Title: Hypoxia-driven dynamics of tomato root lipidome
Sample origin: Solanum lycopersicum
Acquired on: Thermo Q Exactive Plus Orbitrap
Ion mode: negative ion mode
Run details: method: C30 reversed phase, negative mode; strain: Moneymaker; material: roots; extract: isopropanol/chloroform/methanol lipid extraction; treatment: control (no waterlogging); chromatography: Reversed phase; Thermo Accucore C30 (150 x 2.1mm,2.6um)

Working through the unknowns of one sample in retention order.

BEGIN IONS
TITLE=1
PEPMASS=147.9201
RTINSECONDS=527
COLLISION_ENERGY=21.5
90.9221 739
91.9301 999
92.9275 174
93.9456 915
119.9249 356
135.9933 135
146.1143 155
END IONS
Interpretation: Likely inorganic or metal-containing ion. Estimated probability 0.80.

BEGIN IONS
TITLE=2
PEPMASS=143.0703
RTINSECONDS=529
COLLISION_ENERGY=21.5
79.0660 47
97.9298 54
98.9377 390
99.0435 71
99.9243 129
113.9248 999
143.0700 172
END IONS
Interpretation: Likely inorganic or metal-containing ion. Estimated probability 0.80. The spectrum may be mixed.

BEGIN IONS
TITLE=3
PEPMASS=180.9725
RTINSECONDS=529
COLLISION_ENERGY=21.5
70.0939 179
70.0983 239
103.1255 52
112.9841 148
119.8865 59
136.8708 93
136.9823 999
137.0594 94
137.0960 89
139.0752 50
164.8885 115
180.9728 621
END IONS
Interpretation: Likely inorganic or metal-containing ion. Estimated probability 0.80.

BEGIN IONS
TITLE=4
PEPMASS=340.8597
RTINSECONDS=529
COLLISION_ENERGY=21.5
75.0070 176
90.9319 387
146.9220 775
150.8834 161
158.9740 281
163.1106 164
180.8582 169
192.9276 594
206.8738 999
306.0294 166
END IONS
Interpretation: Likely inorganic or metal-containing ion. Estimated probability 0.80.

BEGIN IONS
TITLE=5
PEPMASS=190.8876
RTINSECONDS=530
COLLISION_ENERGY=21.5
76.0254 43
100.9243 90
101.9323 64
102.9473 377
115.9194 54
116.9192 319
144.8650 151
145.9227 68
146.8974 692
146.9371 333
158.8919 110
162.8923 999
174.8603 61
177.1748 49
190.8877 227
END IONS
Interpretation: Likely inorganic or metal-containing ion. Estimated probability 0.80. The spectrum may be mixed.

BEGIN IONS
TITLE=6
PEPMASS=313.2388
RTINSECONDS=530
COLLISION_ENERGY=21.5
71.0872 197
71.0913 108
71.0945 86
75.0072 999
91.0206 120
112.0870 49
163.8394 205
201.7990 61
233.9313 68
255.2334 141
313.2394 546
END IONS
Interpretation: Ion C18H33O4-, likely [M-H]- of C18H34O4; structure open. Much of the strong signal is not assigned to this ion.

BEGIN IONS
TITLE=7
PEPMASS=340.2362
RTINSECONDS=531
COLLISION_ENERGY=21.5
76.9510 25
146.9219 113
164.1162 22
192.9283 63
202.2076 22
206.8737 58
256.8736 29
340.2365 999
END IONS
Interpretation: Ion formula C23H31O2-; adduct and structure open. What was isolated is the M+1 isotope of that ion.

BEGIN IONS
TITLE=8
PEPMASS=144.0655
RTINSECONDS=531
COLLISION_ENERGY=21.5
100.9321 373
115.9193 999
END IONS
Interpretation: Likely inorganic or metal-containing ion. Estimated probability 0.80.

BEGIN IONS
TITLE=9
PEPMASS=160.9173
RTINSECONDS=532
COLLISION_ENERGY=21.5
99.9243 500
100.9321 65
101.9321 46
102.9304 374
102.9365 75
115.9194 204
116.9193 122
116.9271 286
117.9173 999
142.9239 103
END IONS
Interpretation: Likely inorganic or metal-containing ion. Estimated probability 0.80. The spectrum may be mixed.

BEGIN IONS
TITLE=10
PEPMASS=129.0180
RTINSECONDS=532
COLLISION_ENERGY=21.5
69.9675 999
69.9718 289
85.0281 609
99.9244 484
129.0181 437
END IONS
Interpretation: Likely inorganic or metal-containing ion. Estimated probability 0.80. The spectrum may be mixed.

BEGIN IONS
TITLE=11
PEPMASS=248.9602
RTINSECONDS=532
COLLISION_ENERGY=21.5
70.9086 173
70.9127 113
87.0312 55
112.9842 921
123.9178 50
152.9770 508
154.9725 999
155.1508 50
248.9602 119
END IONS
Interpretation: Likely inorganic or metal-containing ion. Estimated probability 0.80.

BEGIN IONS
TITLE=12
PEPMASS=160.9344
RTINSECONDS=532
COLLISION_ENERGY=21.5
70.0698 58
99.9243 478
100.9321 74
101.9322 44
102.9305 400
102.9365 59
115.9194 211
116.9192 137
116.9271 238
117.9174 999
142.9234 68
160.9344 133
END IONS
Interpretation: Likely inorganic or metal-containing ion. Estimated probability 0.80. The spectrum may be mixed.

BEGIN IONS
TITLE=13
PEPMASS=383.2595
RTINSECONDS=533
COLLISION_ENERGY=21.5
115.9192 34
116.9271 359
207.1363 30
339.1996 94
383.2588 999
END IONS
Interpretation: Best ion formula, uncertain: C25H35O3-. This scan alone may not settle the call. The spectrum may be mixed.

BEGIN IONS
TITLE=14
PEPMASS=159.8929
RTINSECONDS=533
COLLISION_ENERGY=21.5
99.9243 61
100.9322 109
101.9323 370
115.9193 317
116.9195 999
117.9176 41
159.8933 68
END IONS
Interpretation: Likely inorganic or metal-containing ion. Estimated probability 0.80. The spectrum may be mixed.

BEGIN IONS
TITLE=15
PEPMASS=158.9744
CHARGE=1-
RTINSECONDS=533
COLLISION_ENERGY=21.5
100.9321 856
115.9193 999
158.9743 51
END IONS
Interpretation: Likely inorganic or metal-containing ion. Estimated probability 0.80.

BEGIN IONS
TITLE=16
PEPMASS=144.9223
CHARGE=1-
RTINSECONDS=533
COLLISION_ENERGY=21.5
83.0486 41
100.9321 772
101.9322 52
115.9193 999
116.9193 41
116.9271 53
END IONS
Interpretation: Likely inorganic or metal-containing ion. Estimated probability 0.80.

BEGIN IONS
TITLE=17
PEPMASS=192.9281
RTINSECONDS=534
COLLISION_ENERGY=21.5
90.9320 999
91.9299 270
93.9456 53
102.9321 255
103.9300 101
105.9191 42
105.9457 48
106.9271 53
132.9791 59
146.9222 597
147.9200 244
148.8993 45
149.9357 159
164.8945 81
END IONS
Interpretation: Likely inorganic or metal-containing ion. Estimated probability 0.80.

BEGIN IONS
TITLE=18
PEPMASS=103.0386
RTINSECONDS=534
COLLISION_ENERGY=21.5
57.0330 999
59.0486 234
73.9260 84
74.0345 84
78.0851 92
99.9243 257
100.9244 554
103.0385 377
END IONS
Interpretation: Losses from the precursor: CH2O2 to 57.0330. The spectrum may be mixed.

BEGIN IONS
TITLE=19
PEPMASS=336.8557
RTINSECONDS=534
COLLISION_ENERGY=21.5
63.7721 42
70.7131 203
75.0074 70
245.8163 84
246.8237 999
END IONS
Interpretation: Likely inorganic or metal-containing ion. Estimated probability 0.80.

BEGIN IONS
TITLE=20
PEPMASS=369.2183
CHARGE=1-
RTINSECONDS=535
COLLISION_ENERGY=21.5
71.0851 999
140.9091 199
233.1656 772 C14H21N2O-
285.2054 223
295.1823 868 C19H23N2O- (loss of C3H6O2)
END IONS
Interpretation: Best ion formula, uncertain: C22H29N2O3-. This scan alone may not settle the call. Estimated probability 0.82.

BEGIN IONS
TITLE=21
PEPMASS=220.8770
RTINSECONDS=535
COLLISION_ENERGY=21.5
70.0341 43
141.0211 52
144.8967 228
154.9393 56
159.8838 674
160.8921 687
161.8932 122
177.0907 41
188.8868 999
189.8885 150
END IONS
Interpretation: Likely inorganic or metal-containing ion. Estimated probability 0.80.

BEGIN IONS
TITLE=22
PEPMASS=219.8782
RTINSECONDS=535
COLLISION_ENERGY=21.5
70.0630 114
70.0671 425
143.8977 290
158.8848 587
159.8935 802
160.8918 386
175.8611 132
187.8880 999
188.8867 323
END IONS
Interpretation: Likely inorganic or metal-containing ion. Estimated probability 0.80.
